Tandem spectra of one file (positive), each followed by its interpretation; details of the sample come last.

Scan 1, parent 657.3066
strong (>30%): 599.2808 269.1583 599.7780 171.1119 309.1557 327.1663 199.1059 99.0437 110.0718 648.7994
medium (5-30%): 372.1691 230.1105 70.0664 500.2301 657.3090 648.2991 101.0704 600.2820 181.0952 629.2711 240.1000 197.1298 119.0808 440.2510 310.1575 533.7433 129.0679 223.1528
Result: Precursor loses C2H4 to 629.2711. Fragments with one fitting formula: 119.0808 C4H11N2O2+, 101.0704 C4H9N2O+, 99.0437 C5H7O2+. It comes off at 205 s.

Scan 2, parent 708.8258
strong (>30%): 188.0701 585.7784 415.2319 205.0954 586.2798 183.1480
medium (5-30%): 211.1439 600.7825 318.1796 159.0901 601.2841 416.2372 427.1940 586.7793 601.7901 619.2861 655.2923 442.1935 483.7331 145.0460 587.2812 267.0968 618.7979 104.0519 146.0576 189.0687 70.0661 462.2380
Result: Fragments with one fitting formula: 159.0901 C10H11N2+. It comes off at 244 s.

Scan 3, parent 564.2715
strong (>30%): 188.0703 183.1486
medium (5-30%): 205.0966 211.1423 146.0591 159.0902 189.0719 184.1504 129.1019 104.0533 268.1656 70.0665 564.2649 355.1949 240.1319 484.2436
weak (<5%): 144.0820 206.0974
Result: Fragments with one fitting formula: 159.0902 C10H11N2+, 129.1019 C6H13N2O+. It comes off at 258 s.

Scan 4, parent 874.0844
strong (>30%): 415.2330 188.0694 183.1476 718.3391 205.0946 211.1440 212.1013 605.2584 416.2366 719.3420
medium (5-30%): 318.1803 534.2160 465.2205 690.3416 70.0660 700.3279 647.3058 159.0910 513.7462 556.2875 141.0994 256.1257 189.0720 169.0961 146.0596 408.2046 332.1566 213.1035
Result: Fragments with one fitting formula: 159.0910 C10H11N2+. It comes off at 282 s.

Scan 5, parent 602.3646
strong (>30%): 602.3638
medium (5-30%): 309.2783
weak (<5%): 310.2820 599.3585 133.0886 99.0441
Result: Tentative formulas, best first: C29H52N3O10+ (84% of fragment height). It comes off at 521 s.

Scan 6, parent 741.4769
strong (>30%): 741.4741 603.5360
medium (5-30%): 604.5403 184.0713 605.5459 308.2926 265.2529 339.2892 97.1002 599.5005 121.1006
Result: Fragments with one fitting formula: 121.1006 C9H13+, 97.1002 C7H13+. It comes off at 533 s.

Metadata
Source given for the study: food metagenome
Acquired on: maXis
Extract: ethanol
Method: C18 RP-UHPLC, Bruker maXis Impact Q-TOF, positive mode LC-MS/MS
Material: food and beverage
Dataset: Global Foodomics dataset 3500
Tags: food
Accession: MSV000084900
